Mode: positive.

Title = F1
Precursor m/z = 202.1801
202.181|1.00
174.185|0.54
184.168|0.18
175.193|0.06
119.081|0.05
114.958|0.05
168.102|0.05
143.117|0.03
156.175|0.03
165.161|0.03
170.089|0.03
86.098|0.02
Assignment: Ion C11H24NO2+, likely [M+H]+ of C11H23NO2; structure open. A better scan would help confirm this. (p = 0.88). Elutes at 184 s.

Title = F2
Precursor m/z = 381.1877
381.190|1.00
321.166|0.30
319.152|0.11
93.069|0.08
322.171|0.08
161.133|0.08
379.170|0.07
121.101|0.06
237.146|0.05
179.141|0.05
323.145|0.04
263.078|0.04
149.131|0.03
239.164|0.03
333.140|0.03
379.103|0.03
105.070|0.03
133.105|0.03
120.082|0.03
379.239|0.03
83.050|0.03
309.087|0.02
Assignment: Losses from the precursor: C2H4O2 to 321.166. By mass alone: 121.101 C9H13+, 105.070 C8H9+, 93.069 C7H9+. Elutes at 184 s.

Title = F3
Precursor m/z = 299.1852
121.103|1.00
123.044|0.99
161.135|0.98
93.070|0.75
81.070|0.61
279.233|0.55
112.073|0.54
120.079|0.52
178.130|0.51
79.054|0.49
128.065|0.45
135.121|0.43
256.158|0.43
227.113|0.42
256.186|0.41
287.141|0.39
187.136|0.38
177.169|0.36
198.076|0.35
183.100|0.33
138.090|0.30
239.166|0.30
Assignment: By mass alone: 123.044 C7H7O2+, 81.070 C6H9+, 79.054 C6H7+. Elutes at 184 s.

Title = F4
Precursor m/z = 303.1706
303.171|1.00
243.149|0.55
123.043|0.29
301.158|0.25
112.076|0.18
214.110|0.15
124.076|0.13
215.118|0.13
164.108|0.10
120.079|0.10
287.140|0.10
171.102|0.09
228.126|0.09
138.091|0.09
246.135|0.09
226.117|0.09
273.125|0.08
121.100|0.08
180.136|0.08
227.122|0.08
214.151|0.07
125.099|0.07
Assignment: Losses from the precursor: C2H4O2 to 243.149. By mass alone: 138.091 C8H12NO+, 124.076 C7H10NO+, 112.076 C6H10NO+. Elutes at 185 s.

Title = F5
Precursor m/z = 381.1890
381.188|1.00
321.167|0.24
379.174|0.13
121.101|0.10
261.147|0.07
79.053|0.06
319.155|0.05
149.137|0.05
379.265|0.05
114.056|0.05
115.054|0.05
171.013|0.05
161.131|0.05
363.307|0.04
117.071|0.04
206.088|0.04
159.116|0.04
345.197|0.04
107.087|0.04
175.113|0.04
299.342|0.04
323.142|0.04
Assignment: The ion is C18H30NaO7+. A better scan would help confirm this. Elutes at 185 s.

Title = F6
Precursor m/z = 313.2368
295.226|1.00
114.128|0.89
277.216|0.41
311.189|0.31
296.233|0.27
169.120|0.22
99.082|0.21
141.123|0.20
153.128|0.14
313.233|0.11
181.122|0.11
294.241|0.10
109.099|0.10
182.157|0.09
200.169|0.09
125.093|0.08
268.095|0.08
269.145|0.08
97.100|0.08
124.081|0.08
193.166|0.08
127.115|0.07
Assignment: Assigned ions: 295.226 C18H31O3+, 277.216 C18H29O2+, 181.122 C11H17O2+. Ion C18H33O4+, likely [M+H]+ of C18H32O4; structure open. Elutes at 186 s.

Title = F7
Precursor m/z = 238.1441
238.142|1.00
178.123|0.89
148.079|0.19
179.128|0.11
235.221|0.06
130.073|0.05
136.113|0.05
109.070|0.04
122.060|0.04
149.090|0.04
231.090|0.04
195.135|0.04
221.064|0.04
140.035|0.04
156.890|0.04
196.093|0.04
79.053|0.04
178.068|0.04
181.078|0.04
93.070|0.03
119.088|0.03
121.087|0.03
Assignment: Ion C13H20NO3+, likely [M+H]+ of C13H19NO3; structure open. A better scan would help confirm this. (p = 0.83). Elutes at 187 s.

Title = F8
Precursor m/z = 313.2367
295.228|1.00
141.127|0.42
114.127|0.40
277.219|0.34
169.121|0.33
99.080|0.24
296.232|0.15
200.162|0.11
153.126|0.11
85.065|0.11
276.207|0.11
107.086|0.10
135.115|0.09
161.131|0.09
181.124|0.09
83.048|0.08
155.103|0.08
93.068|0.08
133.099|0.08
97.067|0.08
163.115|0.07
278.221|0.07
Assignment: Ion C18H33O4+, likely [M+H]+ of C18H32O4; structure open. Elutes at 187 s.

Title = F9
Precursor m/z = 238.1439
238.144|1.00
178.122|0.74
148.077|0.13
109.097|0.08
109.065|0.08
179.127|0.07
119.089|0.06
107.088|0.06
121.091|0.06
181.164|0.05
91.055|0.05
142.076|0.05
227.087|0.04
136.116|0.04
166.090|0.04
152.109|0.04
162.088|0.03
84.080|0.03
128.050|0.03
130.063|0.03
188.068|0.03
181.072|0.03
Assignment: Ion C13H20NO3+, likely [M+H]+ of C13H19NO3; structure open. A better scan would help confirm this. (p = 0.81). Elutes at 187 s.

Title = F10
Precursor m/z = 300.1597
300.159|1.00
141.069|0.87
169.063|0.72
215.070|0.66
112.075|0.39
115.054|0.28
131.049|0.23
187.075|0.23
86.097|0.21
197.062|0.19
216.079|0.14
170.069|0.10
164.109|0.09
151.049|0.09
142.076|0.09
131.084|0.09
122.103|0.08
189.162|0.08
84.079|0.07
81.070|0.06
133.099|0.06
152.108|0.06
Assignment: Fragments: 215.070 C13H11O3+, 169.063 C12H9O+, 141.069 C11H9+, 131.049 C9H7O+, 115.054 C9H7+, 112.075 C6H10NO+. [M+H]+ of C18H21NO3; best candidate, uncertain: O=C(C=CC=CC=Cc1ccc(O)c(O)c1)N1CCCCC1. (p = 0.51). Elutes at 188 s.
Structure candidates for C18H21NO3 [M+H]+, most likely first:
O=C(C=CC=CC=Cc1ccc(O)c(O)c1)N1CCCCC1 51%
other 49%

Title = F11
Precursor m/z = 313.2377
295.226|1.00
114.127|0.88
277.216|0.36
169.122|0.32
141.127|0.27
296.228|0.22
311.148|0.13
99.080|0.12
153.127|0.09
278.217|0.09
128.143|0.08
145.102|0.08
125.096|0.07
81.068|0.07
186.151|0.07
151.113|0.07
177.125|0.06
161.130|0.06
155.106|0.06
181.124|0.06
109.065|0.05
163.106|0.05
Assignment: Fragment formulas: 295.226 C18H31O3+, 277.216 C18H29O2+, 169.122 C10H17O2+, 141.127 C9H17O+. Ion C18H33O4+, likely [M+H]+ of C18H32O4; structure open. (p = 0.78). Elutes at 188 s.

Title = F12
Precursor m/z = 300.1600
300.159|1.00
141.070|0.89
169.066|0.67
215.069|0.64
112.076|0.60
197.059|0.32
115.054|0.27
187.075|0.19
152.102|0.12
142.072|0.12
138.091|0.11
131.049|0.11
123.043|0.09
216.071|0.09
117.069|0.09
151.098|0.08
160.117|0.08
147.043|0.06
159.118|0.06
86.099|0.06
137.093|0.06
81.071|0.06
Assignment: [M+H]+ of C18H21NO3; best candidate, uncertain: O=C(C=CC=CC=Cc1ccc(O)c(O)c1)N1CCCCC1. A better scan would help confirm this. (p = 0.51). Elutes at 188 s.
Structure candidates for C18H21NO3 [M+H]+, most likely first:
O=C(C=CC=CC=Cc1ccc(O)c(O)c1)N1CCCCC1 51%
other 49%

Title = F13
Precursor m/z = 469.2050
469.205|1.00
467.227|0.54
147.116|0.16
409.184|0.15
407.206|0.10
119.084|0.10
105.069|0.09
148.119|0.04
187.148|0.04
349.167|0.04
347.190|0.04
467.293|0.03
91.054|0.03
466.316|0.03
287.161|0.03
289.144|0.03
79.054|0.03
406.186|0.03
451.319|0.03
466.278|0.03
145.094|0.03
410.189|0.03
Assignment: Losses from the precursor: C2H4O2 to 409.184. By mass alone: 147.116 C11H15+, 105.069 C8H9+, 91.054 C7H7+. Elutes at 188 s.

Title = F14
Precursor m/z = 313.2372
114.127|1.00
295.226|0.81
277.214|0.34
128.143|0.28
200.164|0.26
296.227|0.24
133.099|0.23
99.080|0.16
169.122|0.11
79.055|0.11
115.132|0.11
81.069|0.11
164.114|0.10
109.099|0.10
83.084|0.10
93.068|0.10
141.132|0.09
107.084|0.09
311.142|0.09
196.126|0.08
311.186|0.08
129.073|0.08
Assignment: Fragments: 295.226 C18H31O3+, 169.122 C10H17O2+, 99.080 C6H11O+, 83.084 C6H11+. The ion is C18H33O4+. Much of the strong signal is not assigned to this ion. Elutes at 189 s.

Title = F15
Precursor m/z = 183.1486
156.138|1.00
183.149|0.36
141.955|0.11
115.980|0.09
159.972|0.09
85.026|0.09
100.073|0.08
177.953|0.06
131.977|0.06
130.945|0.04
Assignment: Ion C10H19N2O+, likely [M+H]+ of C10H18N2O; structure open. A better scan would help confirm this. (p = 0.85). Elutes at 189 s.

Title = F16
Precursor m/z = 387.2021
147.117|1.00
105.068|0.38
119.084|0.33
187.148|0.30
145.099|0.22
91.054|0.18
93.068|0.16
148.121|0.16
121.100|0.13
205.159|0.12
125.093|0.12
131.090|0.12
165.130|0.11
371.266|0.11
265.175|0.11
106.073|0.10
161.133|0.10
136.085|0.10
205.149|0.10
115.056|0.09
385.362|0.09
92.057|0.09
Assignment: Best ion formula, uncertain: C19H31O8+. A better scan would help confirm this. (p = 0.73). Elutes at 190 s.
Structure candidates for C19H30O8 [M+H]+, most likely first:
Citroside A, CC(=O)C=C=C1C(C)(C)CC(O)CC1(C)OC1OC(CO)C(O)C(O)C1O 24%
other 76%

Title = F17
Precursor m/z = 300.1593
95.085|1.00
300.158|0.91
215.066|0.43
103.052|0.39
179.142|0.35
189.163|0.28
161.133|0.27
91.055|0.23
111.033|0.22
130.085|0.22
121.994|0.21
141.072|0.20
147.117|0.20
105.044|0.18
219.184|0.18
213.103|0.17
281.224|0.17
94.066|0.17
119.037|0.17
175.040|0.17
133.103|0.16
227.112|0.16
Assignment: Fragment formulas: 179.142 C12H19O+, 161.133 C12H17+, 95.085 C7H11+, 91.055 C7H7+. Best ion formula, uncertain: C18H22NO3+. Elutes at 190 s.

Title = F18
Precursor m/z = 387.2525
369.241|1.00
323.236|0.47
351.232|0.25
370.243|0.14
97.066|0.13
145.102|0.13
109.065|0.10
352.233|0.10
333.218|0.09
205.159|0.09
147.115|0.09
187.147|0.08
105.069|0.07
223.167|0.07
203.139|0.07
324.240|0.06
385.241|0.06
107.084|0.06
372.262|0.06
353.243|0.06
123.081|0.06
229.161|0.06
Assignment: The ion is C24H35O4+. A better scan would help confirm this. (p = 0.91). Elutes at 198 s.

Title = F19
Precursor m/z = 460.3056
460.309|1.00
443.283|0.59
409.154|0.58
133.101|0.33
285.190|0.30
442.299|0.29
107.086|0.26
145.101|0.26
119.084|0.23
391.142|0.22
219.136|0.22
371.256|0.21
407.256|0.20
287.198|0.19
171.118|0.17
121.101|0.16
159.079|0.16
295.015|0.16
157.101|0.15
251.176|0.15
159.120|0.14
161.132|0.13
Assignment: By mass alone: 145.101 C11H13+, 133.101 C10H13+, 107.086 C8H11+. Elutes at 198 s.

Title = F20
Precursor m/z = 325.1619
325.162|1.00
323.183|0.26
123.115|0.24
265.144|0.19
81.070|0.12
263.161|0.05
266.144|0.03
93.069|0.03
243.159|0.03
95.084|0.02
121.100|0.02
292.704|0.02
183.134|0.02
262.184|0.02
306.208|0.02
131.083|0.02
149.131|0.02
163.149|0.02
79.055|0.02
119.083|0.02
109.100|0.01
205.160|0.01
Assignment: Peaks explained: 263.161 C14H24NaO3+, 243.159 C13H23O4+, 93.069 C7H9+, 81.070 C6H9+. Ion C15H26NaO6+, likely [M+Na]+ of C15H26O6; structure open. Elutes at 199 s.

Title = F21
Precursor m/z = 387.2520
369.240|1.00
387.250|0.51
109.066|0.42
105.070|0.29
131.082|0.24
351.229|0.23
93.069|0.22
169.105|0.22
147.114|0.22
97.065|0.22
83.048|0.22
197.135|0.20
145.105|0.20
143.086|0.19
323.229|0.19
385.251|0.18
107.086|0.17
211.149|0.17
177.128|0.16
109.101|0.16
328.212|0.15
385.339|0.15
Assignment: Assigned ions: 109.101 C8H13+, 107.086 C8H11+, 105.070 C8H9+, 97.065 C6H9O+, 93.069 C7H9+. Ion C24H35O4+, likely [M+H]+ of C24H34O4; structure open. Elutes at 199 s.

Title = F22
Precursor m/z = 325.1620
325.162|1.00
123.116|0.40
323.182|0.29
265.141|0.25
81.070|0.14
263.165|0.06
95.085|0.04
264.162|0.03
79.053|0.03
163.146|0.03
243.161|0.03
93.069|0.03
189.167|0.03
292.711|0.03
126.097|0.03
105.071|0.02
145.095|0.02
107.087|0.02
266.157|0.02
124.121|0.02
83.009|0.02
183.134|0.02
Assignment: Best ion formula, uncertain: C15H26NaO6+. A better scan would help confirm this. (p = 0.78). Elutes at 199 s.

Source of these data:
Organism: Homo sapiens
Acquired on: maXis
Study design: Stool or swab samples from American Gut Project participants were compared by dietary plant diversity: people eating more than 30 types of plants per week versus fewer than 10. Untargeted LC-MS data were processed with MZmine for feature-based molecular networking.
Method: maXis QTOF LC-MS
Treatment: diet with more than 30 types of plants
Data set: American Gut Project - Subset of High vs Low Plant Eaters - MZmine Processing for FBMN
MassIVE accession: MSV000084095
